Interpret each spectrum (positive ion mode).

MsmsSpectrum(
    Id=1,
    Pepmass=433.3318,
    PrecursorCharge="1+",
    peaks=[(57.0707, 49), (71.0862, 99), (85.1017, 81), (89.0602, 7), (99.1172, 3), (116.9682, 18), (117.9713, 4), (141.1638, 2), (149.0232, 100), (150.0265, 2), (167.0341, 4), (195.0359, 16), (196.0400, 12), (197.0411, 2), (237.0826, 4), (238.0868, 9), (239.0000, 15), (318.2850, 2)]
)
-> Likely formula C27H44O4 ([M+H]+, ion C27H45O4+). Class: Benzene and substituted derivatives. RT 19.5 min.
Possible structures for C27H44O4 [M+H]+ (probability): 14% CC(C)CCCCCCCOC(=O)c1ccccc1C(=O)OCCCCCCC(C)C; 9% 2-O-decyl 1-O-nonyl benzene-1,2-dicarboxylate, CCCCCCCCCCOC(=O)c1ccccc1C(=O)OCCCCCCCCC; 77% other
Annotated peaks: 57.0707: C4H9+; 71.0862: C5H11+; 85.1017: C6H13+; 149.0232: C8H5O3+

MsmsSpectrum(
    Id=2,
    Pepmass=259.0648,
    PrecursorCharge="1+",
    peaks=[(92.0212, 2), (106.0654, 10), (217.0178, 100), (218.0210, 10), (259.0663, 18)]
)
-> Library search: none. Ranked ion formulas (unconfirmed): C12H11N4OS+ 0.72. The first would be C12H10N4OS as [M+H]+. Assuming C12H11N4OS+: fragment formulas: 217.0178 C9H5N4OS+, 106.0654 C7H8N+. Losses from the precursor: C3H6 to 217.0178. RT 19.6 min.

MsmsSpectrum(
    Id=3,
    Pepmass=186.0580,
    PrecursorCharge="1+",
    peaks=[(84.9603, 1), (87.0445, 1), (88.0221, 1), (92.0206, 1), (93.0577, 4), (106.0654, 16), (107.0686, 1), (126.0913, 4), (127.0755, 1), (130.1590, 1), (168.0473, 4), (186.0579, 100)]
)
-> Ion formula probably C8H12NO2S+. The call may need more than this one scan. RT 19.5 min.
Annotated peaks: 87.0445: C4H7O2+ (C4H5NS lost); 88.0221: C3H6NS+ (C5H6O2 lost); 93.0577: C6H7N+•; 106.0654: C7H8N+ (CH4O2S lost); 126.0913: C7H12NO+ (COS lost); 127.0755: C7H11O2+ (CHNS lost); 168.0473: C8H10NOS+ (H2O lost); 186.0579: C8H12NO2S+ (precursor)

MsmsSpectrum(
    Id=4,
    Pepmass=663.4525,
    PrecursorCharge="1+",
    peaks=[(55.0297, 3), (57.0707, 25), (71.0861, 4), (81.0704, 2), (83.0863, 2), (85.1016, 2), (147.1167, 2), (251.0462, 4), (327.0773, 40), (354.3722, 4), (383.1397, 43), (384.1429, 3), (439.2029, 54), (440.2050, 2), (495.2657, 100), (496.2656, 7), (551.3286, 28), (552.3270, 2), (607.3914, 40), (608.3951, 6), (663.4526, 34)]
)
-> [M+H]+ of C42H63O4P; probably Tris(2,4-di-tert-butylphenyl)phosphate, CC(C)(C)c1ccc(OP(=O)(Oc2ccc(C(C)(C)C)cc2C(C)(C)C)Oc2ccc(C(C)(C)C)cc2C(C)(C)C)c(C(C)(C)C)c1 or a near isomer. Class: Organic phosphoric acids and derivatives. RT 19.4 min.
Possible structures for C42H63O4P [M+H]+ (probability): 47% Tris(2,4-di-tert-butylphenyl)phosphate, CC(C)(C)c1ccc(OP(=O)(Oc2ccc(C(C)(C)C)cc2C(C)(C)C)Oc2ccc(C(C)(C)C)cc2C(C)(C)C)c(C(C)(C)C)c1; 5% tris(3,5-ditert-butylphenyl) phosphate, CC(C)(C)c1cc(OP(=O)(Oc2cc(C(C)(C)C)cc(C(C)(C)C)c2)Oc2cc(C(C)(C)C)cc(C(C)(C)C)c2)cc(C(C)(C)C)c1; 5% tris[2-(2,4,4-trimethylpentan-2-yl)phenyl] phosphate, CC(C)(C)CC(C)(C)c1ccccc1OP(=O)(Oc1ccccc1C(C)(C)CC(C)(C)C)Oc1ccccc1C(C)(C)CC(C)(C)C; 43% other
Annotated peaks: 57.0707: C4H9+; 495.2657: C30H40O4P+; 551.3286: C34H48O4P+; 607.3914: C38H56O4P+ (C4H8 lost); 663.4526: C42H64O4P+ (precursor)

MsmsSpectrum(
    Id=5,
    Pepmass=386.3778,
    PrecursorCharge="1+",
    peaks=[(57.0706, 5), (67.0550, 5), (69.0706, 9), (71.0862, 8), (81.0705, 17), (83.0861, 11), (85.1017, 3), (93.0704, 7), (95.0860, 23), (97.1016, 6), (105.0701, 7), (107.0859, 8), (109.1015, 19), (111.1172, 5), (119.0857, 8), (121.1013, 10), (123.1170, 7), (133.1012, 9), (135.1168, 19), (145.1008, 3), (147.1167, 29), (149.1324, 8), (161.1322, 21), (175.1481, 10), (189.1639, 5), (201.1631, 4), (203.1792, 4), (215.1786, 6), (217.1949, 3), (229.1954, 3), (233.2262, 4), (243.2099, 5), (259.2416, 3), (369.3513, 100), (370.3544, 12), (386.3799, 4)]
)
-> The ion is C27H48N+. Class: Steroids and steroid derivatives. RT 19.4 min.
Annotated peaks: 57.0706: C4H9+; 67.0550: C5H7+; 69.0706: C5H9+; 71.0862: C5H11+; 81.0705: C6H9+; 83.0861: C6H11+; 93.0704: C7H9+; 95.0860: C7H11+; 97.1016: C7H13+; 105.0701: C8H9+; 107.0859: C8H11+; 109.1015: C8H13+; 111.1172: C8H15+; 119.0857: C9H11+; 121.1013: C9H13+; 123.1170: C9H15+; 133.1012: C10H13+; 135.1168: C10H15+; 147.1167: C11H15+; 149.1324: C11H17+; 161.1322: C12H17+; 175.1481: C13H19+; 189.1639: C14H21+; 203.1792: C15H23+; 386.3799: C27H48N+ (precursor)

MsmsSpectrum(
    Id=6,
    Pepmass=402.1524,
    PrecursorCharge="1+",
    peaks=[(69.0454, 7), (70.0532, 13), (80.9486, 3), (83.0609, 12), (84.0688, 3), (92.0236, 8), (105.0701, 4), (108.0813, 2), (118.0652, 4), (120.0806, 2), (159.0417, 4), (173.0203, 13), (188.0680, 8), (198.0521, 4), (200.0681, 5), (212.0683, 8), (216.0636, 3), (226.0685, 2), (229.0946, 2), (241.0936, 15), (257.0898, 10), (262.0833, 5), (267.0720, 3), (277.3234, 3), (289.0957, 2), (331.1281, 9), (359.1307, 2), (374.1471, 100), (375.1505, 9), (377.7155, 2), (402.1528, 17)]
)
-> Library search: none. Formula: undetermined. Small ions: 83.0609 C4H7N2+, 69.0454 C3H5N2+. RT 19.5 min.

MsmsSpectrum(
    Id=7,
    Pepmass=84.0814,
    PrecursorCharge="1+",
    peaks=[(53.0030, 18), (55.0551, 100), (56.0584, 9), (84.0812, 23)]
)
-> Ion formula probably C5H10N+. RT 19.4 min.
Annotated peaks: 55.0551: C4H7+ (CH3N lost); 84.0812: C5H10N+ (precursor)

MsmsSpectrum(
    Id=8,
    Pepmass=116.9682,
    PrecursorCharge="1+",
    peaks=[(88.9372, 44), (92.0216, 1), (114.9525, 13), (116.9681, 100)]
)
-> Reads as inorganic or metal-containing ion. RT 19.5 min.

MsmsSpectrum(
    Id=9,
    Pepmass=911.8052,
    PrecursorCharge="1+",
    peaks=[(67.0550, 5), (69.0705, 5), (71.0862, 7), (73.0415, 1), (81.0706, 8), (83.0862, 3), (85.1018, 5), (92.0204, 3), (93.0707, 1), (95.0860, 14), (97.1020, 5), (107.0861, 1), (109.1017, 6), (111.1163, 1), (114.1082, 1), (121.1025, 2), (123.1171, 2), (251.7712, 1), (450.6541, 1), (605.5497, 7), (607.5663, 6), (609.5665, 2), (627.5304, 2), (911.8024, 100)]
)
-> Likely formula C57H108O6 ([M+Na]+, ion C57H108NaO6+). Class: Glycerolipids. RT 19.5 min.
Annotated peaks: 67.0550: C5H7+; 69.0705: C5H9+; 71.0862: C5H11+; 81.0706: C6H9+; 83.0862: C6H11+; 85.1018: C6H13+; 93.0707: C7H9+; 95.0860: C7H11+; 97.1020: C7H13+; 107.0861: C8H11+; 109.1017: C8H13+; 111.1163: C8H15+; 121.1025: C9H13+; 123.1171: C9H15+; 605.5497: C37H74NaO4+; 911.8024: C57H108NaO6+ (precursor)

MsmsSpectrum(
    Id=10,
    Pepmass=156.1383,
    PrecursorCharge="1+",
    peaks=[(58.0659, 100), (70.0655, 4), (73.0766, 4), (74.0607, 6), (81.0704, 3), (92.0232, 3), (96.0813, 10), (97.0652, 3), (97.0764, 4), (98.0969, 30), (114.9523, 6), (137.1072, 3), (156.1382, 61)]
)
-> [M+H]+ of C9H17NO; best candidate, uncertain: Triacetonamine, CC1(C)CC(=O)CC(C)(C)N1. RT 19.6 min.
Possible structures for C9H17NO [M+H]+ (probability): 65% Triacetonamine, CC1(C)CC(=O)CC(C)(C)N1; 35% other
Annotated peaks: 58.0659: C3H8N+ (C6H10O lost); 70.0655: C4H8N+ (C5H10O lost); 74.0607: C3H8NO+ (C6H10 lost); 96.0813: C6H10N+ (C3H8O lost); 98.0969: C6H12N+ (C3H6O lost); 156.1382: C9H18NO+ (precursor)

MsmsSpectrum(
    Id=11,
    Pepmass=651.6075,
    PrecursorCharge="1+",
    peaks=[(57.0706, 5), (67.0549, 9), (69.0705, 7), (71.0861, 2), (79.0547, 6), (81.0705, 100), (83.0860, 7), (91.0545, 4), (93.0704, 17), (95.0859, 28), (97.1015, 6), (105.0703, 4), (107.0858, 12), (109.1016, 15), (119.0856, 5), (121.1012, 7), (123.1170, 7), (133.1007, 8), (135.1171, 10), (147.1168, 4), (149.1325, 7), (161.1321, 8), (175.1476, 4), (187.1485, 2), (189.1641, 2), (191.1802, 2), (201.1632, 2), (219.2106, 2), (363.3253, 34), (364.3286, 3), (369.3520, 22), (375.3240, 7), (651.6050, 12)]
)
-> Tentatively the lipid CE 18:1 (C45H78O2, [M+H]+). RT 19.4 min.
Annotated peaks: 57.0706: C4H9+; 67.0549: C5H7+; 69.0705: C5H9+; 79.0547: C6H7+; 81.0705: C6H9+; 83.0860: C6H11+; 91.0545: C7H7+; 93.0704: C7H9+; 95.0859: C7H11+; 97.1015: C7H13+; 105.0703: C8H9+; 107.0858: C8H11+; 109.1016: C8H13+; 119.0856: C9H11+; 121.1012: C9H13+; 123.1170: C9H15+; 133.1007: C10H13+; 135.1171: C10H15+; 147.1168: C11H15+; 149.1325: C11H17+; 161.1321: C12H17+; 369.3520: C27H45+; 651.6050: C45H79O2+ (precursor)

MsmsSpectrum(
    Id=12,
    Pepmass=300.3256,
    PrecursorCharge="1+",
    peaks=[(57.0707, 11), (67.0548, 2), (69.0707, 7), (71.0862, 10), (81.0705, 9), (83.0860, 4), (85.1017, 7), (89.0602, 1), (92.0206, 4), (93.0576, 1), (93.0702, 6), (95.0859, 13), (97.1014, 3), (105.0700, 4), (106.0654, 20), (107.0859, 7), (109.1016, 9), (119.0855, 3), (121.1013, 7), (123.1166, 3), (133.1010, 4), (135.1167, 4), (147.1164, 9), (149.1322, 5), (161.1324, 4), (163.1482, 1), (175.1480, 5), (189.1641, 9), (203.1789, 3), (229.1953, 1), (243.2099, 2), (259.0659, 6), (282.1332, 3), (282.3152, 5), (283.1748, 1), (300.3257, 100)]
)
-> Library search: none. Formula: undetermined. Losses from the precursor: H2O to 282.3152. Small ions: 97.1014 C7H13+, 95.0859 C7H11+, 93.0702 C7H9+, 89.0602 C4H9O2+, 85.1017 C6H13+, 83.0860 C6H11+, 81.0705 C6H9+, 71.0862 C5H11+, 67.0548 C5H7+. RT 19.4 min.

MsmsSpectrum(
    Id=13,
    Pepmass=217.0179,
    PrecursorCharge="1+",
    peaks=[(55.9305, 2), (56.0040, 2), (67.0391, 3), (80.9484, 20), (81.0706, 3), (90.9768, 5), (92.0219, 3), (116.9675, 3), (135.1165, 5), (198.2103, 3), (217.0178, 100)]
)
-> Reads as inorganic or metal-containing ion. RT 19.5 min.

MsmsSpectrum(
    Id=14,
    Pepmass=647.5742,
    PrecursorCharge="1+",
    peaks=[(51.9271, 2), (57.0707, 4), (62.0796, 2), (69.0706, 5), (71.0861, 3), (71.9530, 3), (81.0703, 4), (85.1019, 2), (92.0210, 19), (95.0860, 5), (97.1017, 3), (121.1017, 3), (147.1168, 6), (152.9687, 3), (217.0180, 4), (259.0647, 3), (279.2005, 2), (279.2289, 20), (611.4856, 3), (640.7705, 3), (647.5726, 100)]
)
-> Ion formula probably C43H76NaO2+. This scan alone may not settle the call. RT 19.5 min.

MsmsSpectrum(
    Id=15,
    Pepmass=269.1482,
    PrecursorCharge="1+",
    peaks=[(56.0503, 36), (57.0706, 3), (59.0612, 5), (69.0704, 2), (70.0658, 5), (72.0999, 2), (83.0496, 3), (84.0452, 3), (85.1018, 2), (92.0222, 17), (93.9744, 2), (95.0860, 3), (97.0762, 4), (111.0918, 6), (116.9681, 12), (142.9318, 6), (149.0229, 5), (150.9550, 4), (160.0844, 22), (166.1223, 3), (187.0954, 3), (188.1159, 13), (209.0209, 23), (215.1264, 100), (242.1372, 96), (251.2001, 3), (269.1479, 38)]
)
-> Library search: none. Formula: undetermined. Losses from the precursor: HCN to 242.1372. Small ions: 111.0918 C6H11N2+. RT 19.6 min.

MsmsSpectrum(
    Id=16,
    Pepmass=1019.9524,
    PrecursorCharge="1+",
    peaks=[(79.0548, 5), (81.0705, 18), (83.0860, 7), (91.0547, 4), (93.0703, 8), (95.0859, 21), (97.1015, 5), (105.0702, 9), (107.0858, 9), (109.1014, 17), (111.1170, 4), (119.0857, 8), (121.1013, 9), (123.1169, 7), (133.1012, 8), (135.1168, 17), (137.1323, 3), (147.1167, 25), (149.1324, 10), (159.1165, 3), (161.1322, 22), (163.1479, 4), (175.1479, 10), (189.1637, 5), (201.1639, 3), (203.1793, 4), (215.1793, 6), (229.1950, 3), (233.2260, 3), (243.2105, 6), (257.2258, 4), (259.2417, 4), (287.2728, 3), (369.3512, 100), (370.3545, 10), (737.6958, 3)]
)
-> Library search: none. Formula: undetermined. Small ions: 135.1168 C10H15+, 133.1012 C10H13+, 123.1169 C9H15+, 121.1013 C9H13+, 119.0857 C9H11+, 109.1014 C8H13+, 107.0858 C8H11+, 105.0702 C8H9+, 97.1015 C7H13+, 95.0859 C7H11+, 93.0703 C7H9+, 83.0860 C6H11+, 81.0705 C6H9+. RT 19.4 min.

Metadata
Sample origin: Homo sapiens
Instrument: Q-Exactive MS
Study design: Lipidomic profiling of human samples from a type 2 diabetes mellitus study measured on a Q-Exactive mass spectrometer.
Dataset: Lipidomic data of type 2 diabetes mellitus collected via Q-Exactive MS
